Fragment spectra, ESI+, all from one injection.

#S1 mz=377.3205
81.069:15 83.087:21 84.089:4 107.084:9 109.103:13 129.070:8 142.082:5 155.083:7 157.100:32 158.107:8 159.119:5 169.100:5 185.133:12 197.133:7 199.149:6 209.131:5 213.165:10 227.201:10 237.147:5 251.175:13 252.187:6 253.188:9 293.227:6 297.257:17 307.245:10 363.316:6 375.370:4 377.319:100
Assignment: Ion formula C28H41+; adduct and structure open. This scan alone may not settle the call. RT 514 s.

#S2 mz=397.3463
81.072:3 83.085:15[C6H11+] 84.088:5 91.057:3 97.064:27[C6H9O+] 105.069:3[C8H9+] 109.063:17 110.066:2 116.107:3 120.088:2 125.131:21[C9H17+] 147.118:2 148.120:3 149.132:5[C11H17+] 157.105:3 163.146:4 165.126:2 177.124:3 181.104:4 189.163:3[C14H21+] 199.149:3[C15H19+] 210.134:3 240.151:3 271.203:4 295.228:3 393.912:2 395.333:24 397.345:100[precursor]
Assignment: Ion formula probably C28H45O+. Likely class: Steroids and steroid derivatives. Estimated probability 0.57. RT 515 s.
Possible structures for C28H44O [M+H]+ (probability): CC(C)C(C)C=CC(C)C1CCC2C3CCC4=CC(=O)CCC4(C)C3CCC12C, p=15%; Ergosterol, CC(C)C(C)C=CC(C)C1CCC2C3=CC=C4CC(O)CCC4(C)C3CCC21C, p=7%; C=CC(C)CCCC(C)C1CCC2C3CCC4=CC(=O)CCC4(C)C3CCC12C, p=6%; C=C(C)C(C)CCC(C)C1CCC2C3CCC4=CC(=O)CCC4(C)C3CCC12C, p=6%; none of these, p=66%

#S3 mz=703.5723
227.200:99[C14H27O2+] 228.203:15 255.232:66[C16H31O2+] 256.235:12 283.262:100[C18H35O2+] 284.267:17
Assignment: Likely CCCCCCCCCCCCCCCC(=O)OCCOCCOCCOCCOCCOCCOC(=O)CCCCCCCCCCC or a close isomer (C40H78O9, [M+H]+). Estimated probability 0.72. RT 517 s.

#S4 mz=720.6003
199.168:22[C12H23O2+] 227.200:74[C14H27O2+] 228.204:11 255.233:31 256.237:12 283.263:100[C18H35O2+] 284.266:17 311.295:26[C20H39O2+] 312.296:7 720.599:33[precursor]
Assignment: Likely CCCCCCCCCCCCCCCC(=O)OCCOCCOCCOCCOCCOCCOC(=O)CCCCCCCCCCC or a close isomer (C40H78O9, [M+NH4]+). Estimated probability 0.76. RT 519 s.

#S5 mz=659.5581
81.070:8[C6H9+] 95.087:12 97.101:14[C7H13+] 107.085:9[C8H11+] 109.101:13[C8H13+] 121.100:10[C9H13+] 135.082:6 135.118:27 149.133:28[C11H17+] 163.146:13 171.139:9 177.163:8[C13H21+] 191.177:7 195.138:16[C12H19O2+] 209.157:8 235.170:8[C15H23O2+] 247.242:8[C18H31+] 263.198:6 265.252:22[C18H33O+] 277.216:7[C18H29O2+] 283.261:95 284.265:11 299.259:19 300.260:9 323.273:8[C24H35+] 341.283:18[C24H37O+] 359.294:100[C24H39O2+] 360.298:20
Assignment: Likely formula C42H74O5 ([M+H]+, ion C42H75O5+). Likely class: Steroids and steroid derivatives. Estimated probability 0.86. RT 523 s.

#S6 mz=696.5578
76.040:6[C2H6NO2+] 81.070:7[C6H9+] 107.085:4[C8H11+] 119.085:5[C9H11+] 121.101:7[C9H13+] 131.084:5[C10H11+] 133.104:5 135.117:9[C10H15+] 147.117:8[C11H15+] 149.132:9[C11H17+] 158.078:5 161.131:5 175.145:5 177.127:6[C12H17O+] 189.165:7 201.161:5 213.164:6[C16H21+] 323.272:7[C24H35+] 339.270:7 341.283:13[C24H37O+] 342.292:4 414.301:52[C26H40NO3+] 415.307:12 416.316:100[C26H42NO3+] 417.320:37 418.319:4
Assignment: Likely CCCCCC=CCC=CCCCCCCCC(=O)OC1CCC2(C)C(CCC3C2CCC2(C)C(C(C)CCC(=O)NCC(=O)O)CCC32)C1 or a close isomer (C44H73NO5, [M+H]+). Likely class: Steroids and steroid derivatives. Estimated probability 0.72. RT 524 s.
Possible structures for C44H73NO5 [M+H]+ (probability): CCCCCC=CCC=CCCCCCCCC(=O)OC1CCC2(C)C(CCC3C2CCC2(C)C(C(C)CCC(=O)NCC(=O)O)CCC32)C1, p=72%; none of these, p=28%

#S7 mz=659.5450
199.170:5[C12H23O2+] 227.200:100[C14H27O2+] 228.203:15 255.231:48[C16H31O2+] 256.235:9 283.263:99[C18H35O2+] 284.265:18 311.295:4[C20H39O2+]
Assignment: Ion formula probably C38H75O8+. Another ion of the same compound would help confirm this. Estimated probability 0.69. RT 528 s.

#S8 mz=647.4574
91.054:1[C7H7+] 105.069:1[C8H9+] 115.054:1[C9H7+] 119.083:2 132.095:1 133.100:1[C10H13+] 141.011:1 147.117:22[C11H15+] 148.119:3 157.101:1[C12H13+] 161.132:2[C12H17+] 189.162:3 190.164:1 235.052:12[C12H12O3P+] 236.053:2 291.113:18[C16H20O3P+] 292.117:2 294.125:1 347.177:20[C20H28O3P+] 348.183:5 385.229:5 403.239:2[C24H36O3P+] 423.209:2[C26H32O3P+] 441.289:9 479.268:2 591.413:1 592.404:2 647.458:100[precursor]
Assignment: [M+H]+ of C42H63O3P; best candidate, uncertain: Irgafos 168, CC(C)(C)c1ccc(OP(Oc2ccc(C(C)(C)C)cc2C(C)(C)C)Oc2ccc(C(C)(C)C)cc2C(C)(C)C)c(C(C)(C)C)c1. Likely class: Benzene and substituted derivatives. Estimated probability 0.59. RT 531 s.
Possible structures for C42H63O3P [M+H]+ (probability): Irgafos 168, CC(C)(C)c1ccc(OP(Oc2ccc(C(C)(C)C)cc2C(C)(C)C)Oc2ccc(C(C)(C)C)cc2C(C)(C)C)c(C(C)(C)C)c1, p=59%; tris(3,5-ditert-butylphenyl) phosphite, CC(C)(C)c1cc(OP(Oc2cc(C(C)(C)C)cc(C(C)(C)C)c2)Oc2cc(C(C)(C)C)cc(C(C)(C)C)c2)cc(C(C)(C)C)c1, p=4%; none of these, p=37%

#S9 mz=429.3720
137.096:6[C9H13O+] 149.095:5 163.111:11[C11H15O+] 164.082:11[C10H12O2+•] 165.091:100[C10H13O2+] 166.094:10 177.090:9[C11H13O2+] 191.106:9[C12H15O2+] 205.122:8[C13H17O2+] 219.138:6[C14H19O2+] 429.372:99[precursor]
Assignment: Likely formula C29H48O2 ([M+H]+, ion C29H49O2+). Likely class: Prenol lipids. Estimated probability 0.73. RT 542 s.
Possible structures for C29H48O2 [M+H]+ (probability): C=C(C)CCCC(C)CCCC(C)CCCC1(C)CCc2c(C)c(O)c(C)c(C)c2O1, p=30%; C=C(C)C(CCC(C)CCCC(C)C)CCC1(C)CCc2c(C)c(O)c(C)c(C)c2O1, p=3%; none of these, p=67%

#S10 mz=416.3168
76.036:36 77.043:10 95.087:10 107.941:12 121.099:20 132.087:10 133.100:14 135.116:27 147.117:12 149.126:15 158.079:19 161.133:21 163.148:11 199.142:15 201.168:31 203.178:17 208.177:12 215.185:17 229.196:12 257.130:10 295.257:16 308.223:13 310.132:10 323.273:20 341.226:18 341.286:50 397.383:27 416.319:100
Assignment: Small ions: 163.148 C12H19+, 133.100 C10H13+. No formula scored well. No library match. RT 562 s.

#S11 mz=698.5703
76.039:8[C2H6NO2+] 119.089:6 121.102:10 133.102:6 135.118:5 147.118:9 177.168:9 189.163:5[C14H21+] 203.181:5 252.154:6 311.298:6 323.275:18 324.281:6 341.288:11 342.289:11 416.316:100[C26H42NO3+] 417.316:29
Assignment: Likely formula C44H75NO5 ([M+H]+, ion C44H76NO5+). Likely class: Steroids and steroid derivatives. This scan alone may not settle the call. Estimated probability 0.81. RT 563 s.
Possible structures for C44H75NO5 [M+H]+ (probability): CCCCCCCCC=CCCCCCCCC(=O)OC1CCC2(C)C(CCC3C2CCC2(C)C(C(C)CCC(=O)NCC(=O)O)CCC32)C1, p=40%; none of these, p=60%

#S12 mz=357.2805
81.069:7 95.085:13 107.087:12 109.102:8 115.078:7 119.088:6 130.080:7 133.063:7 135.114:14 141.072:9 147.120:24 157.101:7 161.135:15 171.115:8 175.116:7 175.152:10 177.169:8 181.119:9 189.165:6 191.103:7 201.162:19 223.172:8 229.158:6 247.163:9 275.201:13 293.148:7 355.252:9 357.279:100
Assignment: Small ions: 157.101 C12H13+, 95.085 C7H11+, 81.069 C6H9+. No formula scored well. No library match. RT 595 s.

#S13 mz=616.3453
98.984:12[H4O4P+] 171.003:5 184.038:10 225.017:11 243.025:12 268.056:20[C12H12O7+•] 286.028:5 286.069:100[C8H17NO8P+] 313.270:7 392.233:7 599.337:6 616.346:23[precursor]
Assignment: Likely formula C27H54NO12P ([M+H]+, ion C27H55NO12P+). Estimated probability 0.75. RT 603 s.

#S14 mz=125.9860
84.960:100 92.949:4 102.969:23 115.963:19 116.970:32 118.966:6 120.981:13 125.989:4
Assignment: Reads as inorganic or metal-containing ion. Estimated probability 0.80. RT 614 s.

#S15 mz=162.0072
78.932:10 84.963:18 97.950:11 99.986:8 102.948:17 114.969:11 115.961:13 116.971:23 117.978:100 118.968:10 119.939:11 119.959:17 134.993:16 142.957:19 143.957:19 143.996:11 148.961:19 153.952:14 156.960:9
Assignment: Reads as inorganic or metal-containing ion. Estimated probability 0.65. RT 614 s.

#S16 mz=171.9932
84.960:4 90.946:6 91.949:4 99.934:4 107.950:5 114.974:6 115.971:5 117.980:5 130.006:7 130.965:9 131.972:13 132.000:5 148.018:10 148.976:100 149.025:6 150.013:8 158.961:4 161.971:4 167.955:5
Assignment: Reads as inorganic or metal-containing ion. Estimated probability 0.65. RT 625 s.

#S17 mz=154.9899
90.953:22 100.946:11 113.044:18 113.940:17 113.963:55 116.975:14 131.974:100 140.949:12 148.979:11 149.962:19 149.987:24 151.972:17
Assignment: Reads as inorganic or metal-containing ion. Estimated probability 0.80. RT 639 s.

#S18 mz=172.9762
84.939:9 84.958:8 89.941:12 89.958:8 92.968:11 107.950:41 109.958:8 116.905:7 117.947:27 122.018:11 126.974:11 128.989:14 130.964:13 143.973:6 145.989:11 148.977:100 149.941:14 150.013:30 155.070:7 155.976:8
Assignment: Reads as inorganic or metal-containing ion. Estimated probability 0.65. RT 646 s.

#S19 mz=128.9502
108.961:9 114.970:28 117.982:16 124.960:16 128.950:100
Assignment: Likely formula C2H2Cl2O2 ([M+H]+, ion C2H3Cl2O2+). RT 655 s.

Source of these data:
Species: Homo sapiens
Acquired on: maXis
Material: feces (swab extract)
Extract: 90% ethanol-water
Data set: AMG Veg 500 09222016
Keywords: fecal, American Gut, plant eaters
